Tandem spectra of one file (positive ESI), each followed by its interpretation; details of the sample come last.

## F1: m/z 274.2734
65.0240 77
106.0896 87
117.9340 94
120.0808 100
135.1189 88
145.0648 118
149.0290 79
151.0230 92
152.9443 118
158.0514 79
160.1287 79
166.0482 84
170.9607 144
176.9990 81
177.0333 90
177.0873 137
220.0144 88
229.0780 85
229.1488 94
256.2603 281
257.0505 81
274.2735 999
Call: Composition C16H36NO2+; not identified further. Retention time: 419 s.

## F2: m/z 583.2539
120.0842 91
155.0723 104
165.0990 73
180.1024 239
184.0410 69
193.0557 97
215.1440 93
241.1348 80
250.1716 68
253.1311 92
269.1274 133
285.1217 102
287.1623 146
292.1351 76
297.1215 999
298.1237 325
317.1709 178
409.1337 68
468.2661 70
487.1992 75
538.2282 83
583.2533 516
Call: Ion C33H35N4O6+, likely [M+H]+ of C33H34N4O6; structure open. Estimated probability 0.77. Retention time: 428 s.
Peak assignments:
  583.2533 = C33H35N4O6+ (precursor)
  538.2282 = C32H32N3O5+
  487.1992 = C32H27N2O3+
  317.1709 = C14H25N2O6+
  297.1215 = C17H17N2O3+
  287.1623 = C18H23O3+
  285.1217 = C16H17N2O3+
  269.1274 = C16H17N2O2+
  253.1311 = C16H17N2O+
  193.0557 = C4H9N4O5+
  180.1024 = C10H14NO2+
  155.0723 = C11H9N+•

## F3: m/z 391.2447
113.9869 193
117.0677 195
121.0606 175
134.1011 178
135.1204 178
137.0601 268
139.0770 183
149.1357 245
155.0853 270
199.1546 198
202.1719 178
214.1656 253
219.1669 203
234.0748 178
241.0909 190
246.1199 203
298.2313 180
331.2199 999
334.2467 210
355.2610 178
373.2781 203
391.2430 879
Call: Small ions: 155.0853 C12H11+, 137.0601 C8H9O2+. No confident formula. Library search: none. Retention time: 429 s.

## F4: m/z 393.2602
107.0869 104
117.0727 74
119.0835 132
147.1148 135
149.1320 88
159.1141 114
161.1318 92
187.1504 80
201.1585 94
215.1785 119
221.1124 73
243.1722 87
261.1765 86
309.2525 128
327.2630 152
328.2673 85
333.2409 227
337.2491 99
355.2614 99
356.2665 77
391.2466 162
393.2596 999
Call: Ion formula probably C23H37O5+. A better scan would help confirm this. Retention time: 443 s.

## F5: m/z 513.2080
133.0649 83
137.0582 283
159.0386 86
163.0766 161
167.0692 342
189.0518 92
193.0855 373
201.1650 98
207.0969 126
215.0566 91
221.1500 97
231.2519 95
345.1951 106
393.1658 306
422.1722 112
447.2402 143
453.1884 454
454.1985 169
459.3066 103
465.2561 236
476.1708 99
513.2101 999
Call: Ion formula probably C26H34NaO9+. Estimated probability 0.88. Retention time: 447 s.
Peak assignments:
  513.2101 = C26H34NaO9+ (precursor)
  454.1985 = C26H30O7+•
  422.1722 = C25H26O6+•
  221.1500 = C12H22NaO2+
  193.0855 = C11H13O3+
  189.0518 = C9H10NaO3+
  167.0692 = C9H11O3+
  137.0582 = C8H9O2+
  133.0649 = C9H9O+
Ranked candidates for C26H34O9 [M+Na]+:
  CC(=O)OCC1=CC2C3C(C)(C)C3(OC(C)=O)C(OC(C)=O)C(C)C2(O)C2C=C(C)C(=O)C2(O)C1: 0.10
  adenanthin, C=C1C(=O)C23CC1CC(OC(C)=O)C2C1(C)C(OC(C)=O)CC(O)C(C)(C)C1C(=O)C3OC(C)=O: 0.09
  Acetylexidonin, C=C1C(=O)C23CC1CC(OC(C)=O)C2C1(COC3=O)C(OC(C)=O)CCC(C)(C)C1COC(C)=O: 0.08
  other: 0.73

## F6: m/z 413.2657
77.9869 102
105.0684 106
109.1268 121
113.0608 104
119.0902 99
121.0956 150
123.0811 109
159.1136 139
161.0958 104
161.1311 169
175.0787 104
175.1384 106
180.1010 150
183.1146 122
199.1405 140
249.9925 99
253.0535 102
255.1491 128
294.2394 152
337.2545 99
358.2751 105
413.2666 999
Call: Ion formula probably C24H38NaO4+. Retention time: 447 s.

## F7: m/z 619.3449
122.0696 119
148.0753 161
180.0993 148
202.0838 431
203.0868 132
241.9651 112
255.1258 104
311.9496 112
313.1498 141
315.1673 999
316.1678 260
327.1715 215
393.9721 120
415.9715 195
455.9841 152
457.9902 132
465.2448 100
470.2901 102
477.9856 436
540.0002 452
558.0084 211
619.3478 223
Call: [M+Na]+ of C33H48N4O6; best candidate, uncertain: Stercobilinogen, CCC1C(=O)NC(Cc2[nH]c(Cc3[nH]c(CC4NC(=O)C(C)C4CC)c(C)c3CCC(=O)O)c(CCC(=O)O)c2C)C1C. Estimated probability 0.64. Retention time: 452 s.
Peak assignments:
  619.3478 = C33H48N4NaO6+ (precursor)
  470.2901 = C28H40NO5+
  255.1258 = C16H17NO2+•
  202.0838 = C10H13NNaO2+
  180.0993 = C8H15NNaO2+
  148.0753 = C9H10NO+
Ranked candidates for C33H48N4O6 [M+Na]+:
  Stercobilinogen, CCC1C(=O)NC(Cc2[nH]c(Cc3[nH]c(CC4NC(=O)C(C)C4CC)c(C)c3CCC(=O)O)c(CCC(=O)O)c2C)C1C: 0.64
  other: 0.36

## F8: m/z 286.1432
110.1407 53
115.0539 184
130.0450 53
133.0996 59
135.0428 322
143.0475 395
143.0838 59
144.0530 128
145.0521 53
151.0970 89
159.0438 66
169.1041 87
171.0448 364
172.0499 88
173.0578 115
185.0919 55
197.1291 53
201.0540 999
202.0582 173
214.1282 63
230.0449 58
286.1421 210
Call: Composition C17H20NO3+; not identified further. Likely class: Benzodioxoles. A better scan would help confirm this. Estimated probability 0.98. Retention time: 457 s.
Peak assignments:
  286.1421 = C17H20NO3+ (precursor)
  201.0540 = C12H9O3+
  159.0438 = C10H7O2+
  135.0428 = C8H7O2+
  115.0539 = C9H7+

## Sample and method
Sample origin: Homo sapiens
Instrument: maXis
Study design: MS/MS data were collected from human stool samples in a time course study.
Material: stool
Method: maXis instrument, MS/MS
Data set: Human Stool Study from Human Stool
